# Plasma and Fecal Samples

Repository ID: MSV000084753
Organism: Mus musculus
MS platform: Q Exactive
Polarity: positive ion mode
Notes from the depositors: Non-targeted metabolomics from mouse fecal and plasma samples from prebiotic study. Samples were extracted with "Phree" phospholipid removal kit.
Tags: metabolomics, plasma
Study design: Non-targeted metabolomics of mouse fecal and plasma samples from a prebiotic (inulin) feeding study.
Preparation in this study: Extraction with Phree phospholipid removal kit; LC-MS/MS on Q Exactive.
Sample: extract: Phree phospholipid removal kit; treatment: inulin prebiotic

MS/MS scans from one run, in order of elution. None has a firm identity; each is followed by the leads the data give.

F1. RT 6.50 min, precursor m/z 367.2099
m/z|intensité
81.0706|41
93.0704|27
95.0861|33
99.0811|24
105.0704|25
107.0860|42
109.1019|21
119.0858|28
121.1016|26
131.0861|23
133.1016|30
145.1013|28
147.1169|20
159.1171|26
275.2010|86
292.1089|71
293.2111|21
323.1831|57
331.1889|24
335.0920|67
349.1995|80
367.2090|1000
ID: Precursor loses H2O to 349.1995, 2 H2O to 331.1889, C2H2O3 to 293.2111. Low-mass fragments fit 107.0860 C8H11+, 95.0861 C7H11+, 81.0706 C6H9+. No confident formula. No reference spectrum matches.

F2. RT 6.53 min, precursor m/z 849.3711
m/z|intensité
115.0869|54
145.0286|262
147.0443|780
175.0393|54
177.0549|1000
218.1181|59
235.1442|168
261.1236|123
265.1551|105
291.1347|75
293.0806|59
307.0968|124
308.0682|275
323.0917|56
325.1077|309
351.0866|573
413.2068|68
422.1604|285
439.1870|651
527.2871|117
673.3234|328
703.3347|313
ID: Likely formula C47H52N4O11 ([M+H]+, ion C47H53N4O11+).

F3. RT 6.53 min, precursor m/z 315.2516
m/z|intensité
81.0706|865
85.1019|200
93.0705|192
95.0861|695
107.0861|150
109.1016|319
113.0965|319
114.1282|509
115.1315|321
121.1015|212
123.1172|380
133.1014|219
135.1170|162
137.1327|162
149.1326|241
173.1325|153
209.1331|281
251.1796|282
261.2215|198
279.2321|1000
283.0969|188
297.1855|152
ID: Precursor loses 2 H2O to 279.2321, 3 H2O to 261.2215. Likely formula C18H34O4 ([M+H]+, ion C18H35O4+).
Ranked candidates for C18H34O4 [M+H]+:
  18-hydroxy-(9,10)-epoxy-octadecanoate, O=C(O)CCCCCCCC1OC1CCCCCCCCO 10%
  something else 90%

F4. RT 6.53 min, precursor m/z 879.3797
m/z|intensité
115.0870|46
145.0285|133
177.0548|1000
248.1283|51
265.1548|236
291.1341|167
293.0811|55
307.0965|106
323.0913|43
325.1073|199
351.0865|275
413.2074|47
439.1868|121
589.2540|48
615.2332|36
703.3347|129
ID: Likely formula C48H54N4O12 ([M+H]+, ion C48H55N4O12+).

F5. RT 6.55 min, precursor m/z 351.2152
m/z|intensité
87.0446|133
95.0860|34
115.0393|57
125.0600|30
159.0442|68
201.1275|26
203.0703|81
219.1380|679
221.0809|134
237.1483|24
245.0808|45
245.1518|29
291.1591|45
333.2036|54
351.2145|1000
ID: Low-mass fragments fit 115.0393 C5H7O3+, 95.0860 C7H11+, 87.0446 C4H7O2+. Tentative formulas, best first: C20H31O5+ 0.61. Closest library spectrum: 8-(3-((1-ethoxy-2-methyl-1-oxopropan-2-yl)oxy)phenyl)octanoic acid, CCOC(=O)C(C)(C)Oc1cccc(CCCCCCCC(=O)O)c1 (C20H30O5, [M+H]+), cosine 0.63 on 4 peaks; too weak to name it.

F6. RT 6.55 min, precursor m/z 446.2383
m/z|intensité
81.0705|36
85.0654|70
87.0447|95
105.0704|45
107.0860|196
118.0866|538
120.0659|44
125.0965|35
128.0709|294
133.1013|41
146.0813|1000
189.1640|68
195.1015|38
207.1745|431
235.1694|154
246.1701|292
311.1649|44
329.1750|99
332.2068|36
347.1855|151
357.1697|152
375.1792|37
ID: Low-mass fragments fit 146.0813 C6H12NO3+, 128.0709 C6H10NO2+, 118.0866 C5H12NO2+. Tentative formulas, best first: C21H36NO9+ 0.83. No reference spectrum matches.

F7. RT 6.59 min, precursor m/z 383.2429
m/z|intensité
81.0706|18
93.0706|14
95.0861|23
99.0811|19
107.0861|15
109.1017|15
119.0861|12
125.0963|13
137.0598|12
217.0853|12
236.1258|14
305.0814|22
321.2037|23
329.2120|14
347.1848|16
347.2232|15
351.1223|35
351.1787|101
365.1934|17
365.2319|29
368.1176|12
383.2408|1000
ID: Precursor loses H2O to 365.2319, 2 H2O to 347.2232, 3 H2O to 329.2120. Low-mass fragments fit 99.0811 C6H11O+, 95.0861 C7H11+, 81.0706 C6H9+. No confident formula. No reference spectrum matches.

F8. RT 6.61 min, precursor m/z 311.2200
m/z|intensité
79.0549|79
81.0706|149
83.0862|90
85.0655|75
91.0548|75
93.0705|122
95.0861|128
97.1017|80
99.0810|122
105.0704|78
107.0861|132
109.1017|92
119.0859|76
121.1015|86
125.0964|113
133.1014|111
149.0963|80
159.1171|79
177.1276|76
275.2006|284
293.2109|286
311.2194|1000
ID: Precursor loses H2O to 293.2109. Low-mass fragments fit 107.0861 C8H11+, 95.0861 C7H11+, 81.0706 C6H9+. No confident formula. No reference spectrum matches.

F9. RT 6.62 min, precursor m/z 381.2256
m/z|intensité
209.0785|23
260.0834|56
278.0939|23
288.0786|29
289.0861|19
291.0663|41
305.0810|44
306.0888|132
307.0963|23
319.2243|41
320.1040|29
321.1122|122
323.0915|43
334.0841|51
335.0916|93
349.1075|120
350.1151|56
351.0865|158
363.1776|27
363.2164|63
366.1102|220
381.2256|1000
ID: Precursor loses H2O to 363.2164. No confident formula. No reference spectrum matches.

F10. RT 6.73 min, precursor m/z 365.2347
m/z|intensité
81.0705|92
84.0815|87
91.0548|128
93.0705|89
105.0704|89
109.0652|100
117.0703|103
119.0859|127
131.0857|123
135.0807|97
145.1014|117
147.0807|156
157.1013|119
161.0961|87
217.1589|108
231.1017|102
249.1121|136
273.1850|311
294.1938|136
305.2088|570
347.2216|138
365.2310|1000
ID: Low-mass fragments fit 131.0857 C10H11+, 119.0859 C9H11+, 91.0548 C7H7+. Possible markers: 91.0548 (benzyl or tropylium). No confident formula. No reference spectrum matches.

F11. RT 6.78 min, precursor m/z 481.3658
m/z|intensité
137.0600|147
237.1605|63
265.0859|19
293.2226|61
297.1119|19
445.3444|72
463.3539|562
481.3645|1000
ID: Precursor loses 2 H2O to 445.3444. Ion formula probably C27H49N2O5+.

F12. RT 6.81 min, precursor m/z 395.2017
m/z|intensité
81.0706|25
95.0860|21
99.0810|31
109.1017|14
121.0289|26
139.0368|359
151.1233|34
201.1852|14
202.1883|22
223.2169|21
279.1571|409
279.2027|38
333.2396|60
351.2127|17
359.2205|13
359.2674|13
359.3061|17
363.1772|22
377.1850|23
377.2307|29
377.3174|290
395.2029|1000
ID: Low-mass fragments fit 151.1233 C9H15N2+, 99.0810 C6H11O+, 81.0706 C6H9+. No confident formula. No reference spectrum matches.

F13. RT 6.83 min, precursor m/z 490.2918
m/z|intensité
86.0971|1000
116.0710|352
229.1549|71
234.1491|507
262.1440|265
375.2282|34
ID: Likely formula C26H39N3O6 ([M+H]+, ion C26H40N3O6+). Class: Carboxylic acids and derivatives.

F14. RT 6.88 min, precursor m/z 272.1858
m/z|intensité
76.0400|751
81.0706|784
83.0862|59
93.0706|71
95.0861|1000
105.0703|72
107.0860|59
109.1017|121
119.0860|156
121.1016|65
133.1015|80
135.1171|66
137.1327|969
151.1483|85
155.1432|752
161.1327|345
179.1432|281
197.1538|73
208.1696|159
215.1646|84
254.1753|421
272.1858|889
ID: Precursor loses H2O to 254.1753, CH2O2 + H2O to 208.1696. A weak lead: FA 12:1;O amide of glycine, C14H25NO4, [M+H]+.

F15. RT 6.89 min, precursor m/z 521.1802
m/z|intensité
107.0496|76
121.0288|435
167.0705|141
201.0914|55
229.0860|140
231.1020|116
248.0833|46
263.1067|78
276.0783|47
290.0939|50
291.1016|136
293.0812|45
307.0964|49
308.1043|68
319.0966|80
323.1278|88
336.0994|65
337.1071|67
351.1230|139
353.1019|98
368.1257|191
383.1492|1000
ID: Likely formula C29H28O9 ([M+H]+, ion C29H29O9+).
